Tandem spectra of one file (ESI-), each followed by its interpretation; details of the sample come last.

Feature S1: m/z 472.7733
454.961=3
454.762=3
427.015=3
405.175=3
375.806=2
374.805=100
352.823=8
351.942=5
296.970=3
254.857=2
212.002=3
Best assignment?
Likely inorganic or metal-containing ion. CE 35.

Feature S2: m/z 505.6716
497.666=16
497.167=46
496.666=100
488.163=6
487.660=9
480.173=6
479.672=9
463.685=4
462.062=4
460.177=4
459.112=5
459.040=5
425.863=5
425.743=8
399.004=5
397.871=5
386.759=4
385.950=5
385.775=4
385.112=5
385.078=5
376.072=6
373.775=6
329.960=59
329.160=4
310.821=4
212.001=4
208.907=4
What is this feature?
Likely inorganic or metal-containing ion. CE 35.

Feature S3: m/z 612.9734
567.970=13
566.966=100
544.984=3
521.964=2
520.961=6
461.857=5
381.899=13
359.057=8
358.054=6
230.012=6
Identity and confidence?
Likely inorganic or metal-containing ion. CE 35.

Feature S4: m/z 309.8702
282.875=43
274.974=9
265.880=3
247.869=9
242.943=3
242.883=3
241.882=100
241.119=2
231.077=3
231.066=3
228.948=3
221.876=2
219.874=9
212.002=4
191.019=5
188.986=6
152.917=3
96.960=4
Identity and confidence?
Likely inorganic or metal-containing ion. CE 35.

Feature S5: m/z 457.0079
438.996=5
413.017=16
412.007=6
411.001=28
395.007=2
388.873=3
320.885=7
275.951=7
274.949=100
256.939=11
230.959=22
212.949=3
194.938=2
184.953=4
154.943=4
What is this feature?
Likely inorganic or metal-containing ion. CE 35.

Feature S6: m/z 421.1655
386.015=4
385.020=3
384.018=4
376.035=4
278.126=8
277.122=100 <C11H21N2O4S->
270.828=2
246.008=2
244.976=2
143.035=2
Which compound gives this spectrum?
Ion formula probably C17H29N2O8S-. CE 35.
Structure candidates for C17H30N2O8S [M-H]-, most likely first: CC(C)(CO)C(O)C(=O)NCCC(=O)NCCSC(=O)CC(O)CCC(=O)O (0.28); other (0.72)

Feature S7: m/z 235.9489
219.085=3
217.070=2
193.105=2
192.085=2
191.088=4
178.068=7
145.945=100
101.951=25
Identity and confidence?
Likely inorganic or metal-containing ion. CE 35.

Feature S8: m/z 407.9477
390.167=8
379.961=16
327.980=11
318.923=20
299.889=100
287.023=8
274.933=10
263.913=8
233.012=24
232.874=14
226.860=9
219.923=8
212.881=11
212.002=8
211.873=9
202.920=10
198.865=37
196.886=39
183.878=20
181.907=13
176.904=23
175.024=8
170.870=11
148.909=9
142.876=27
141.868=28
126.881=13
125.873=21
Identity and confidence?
Likely inorganic or metal-containing ion. CE 35.

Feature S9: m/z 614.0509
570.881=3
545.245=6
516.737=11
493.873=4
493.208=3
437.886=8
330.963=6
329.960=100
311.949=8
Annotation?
Likely inorganic or metal-containing ion. CE 35.

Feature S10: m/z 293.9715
275.960=11 <C7H9Cl3NO4- (loss of H2O)>
253.119=12
248.973=5
247.965=10 <C6H9Cl3NO3- (loss of CH2O2)>
232.972=12
231.971=100 <C6H9Cl3NO2- (loss of CH2O3)>
219.971=12 <C5H9Cl3NO2- (loss of C2H2O3)>
203.975=12 <C5H9Cl3NO- (loss of C2H2O4)>
201.960=3
116.928=3
What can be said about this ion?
Ion formula probably C7H11Cl3NO5-. CE 35.

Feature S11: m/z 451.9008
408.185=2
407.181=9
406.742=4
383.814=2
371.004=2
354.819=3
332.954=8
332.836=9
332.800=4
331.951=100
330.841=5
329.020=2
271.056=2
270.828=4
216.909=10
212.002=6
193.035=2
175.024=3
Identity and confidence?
Likely inorganic or metal-containing ion. CE 35.

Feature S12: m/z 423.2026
387.968=7
380.113=2
380.020=5
377.196=7 <C21H29O6- (loss of CH2O2)>
377.037=2
376.763=2
348.189=16
347.186=100 <C20H27O5- (loss of C2H4O3)>
279.117=3
278.126=3
Best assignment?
Ion formula probably C22H31O8-. Likely class: Steroids and steroid derivatives. CE 35.

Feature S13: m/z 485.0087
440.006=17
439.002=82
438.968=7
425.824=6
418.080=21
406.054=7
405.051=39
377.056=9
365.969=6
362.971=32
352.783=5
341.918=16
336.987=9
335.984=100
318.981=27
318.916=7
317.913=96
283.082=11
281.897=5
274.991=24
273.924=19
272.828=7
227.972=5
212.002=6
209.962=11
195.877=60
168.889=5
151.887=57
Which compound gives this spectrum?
Likely inorganic or metal-containing ion. CE 35.

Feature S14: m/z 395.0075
376.987=7
360.033=8
359.030=100 <C12H17Cl2O8- (loss of HCl)>
328.075=3
327.072=24
326.903=6
306.990=3
263.001=8 <C8H14Cl3O3->
258.915=2
184.954=2
Identity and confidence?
[M-H]- of C12H19Cl3O8; a weak lead is Sucralose, OCC1OC(OC2(CCl)OC(CCl)C(O)C2O)C(O)C(O)C1Cl or something close to it. CE 35.
Structure candidates for C12H19Cl3O8 [M-H]-, most likely first: Sucralose, OCC1OC(OC2(CCl)OC(CCl)C(O)C2O)C(O)C(O)C1Cl (0.57); other (0.43)

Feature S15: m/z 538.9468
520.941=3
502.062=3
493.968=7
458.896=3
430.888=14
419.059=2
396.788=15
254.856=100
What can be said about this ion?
Likely inorganic or metal-containing ion. CE 35.

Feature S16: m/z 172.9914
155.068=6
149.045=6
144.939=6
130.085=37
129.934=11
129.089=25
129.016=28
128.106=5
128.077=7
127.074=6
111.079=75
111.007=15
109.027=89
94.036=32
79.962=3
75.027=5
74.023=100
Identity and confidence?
Ion formula C6H5O4S-; adduct and structure open. A better scan would help confirm this. Much of the strong signal is not assigned to this ion. CE 35.

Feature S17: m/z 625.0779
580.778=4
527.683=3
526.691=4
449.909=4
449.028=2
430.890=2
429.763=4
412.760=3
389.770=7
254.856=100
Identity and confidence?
Likely inorganic or metal-containing ion. CE 35.

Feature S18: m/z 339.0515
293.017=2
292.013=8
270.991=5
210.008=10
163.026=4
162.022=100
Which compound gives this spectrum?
Ion formula probably C11H19N2O4S3-. CE 35.

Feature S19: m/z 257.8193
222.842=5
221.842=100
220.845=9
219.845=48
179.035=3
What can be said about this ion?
Likely inorganic or metal-containing ion. CE 35.
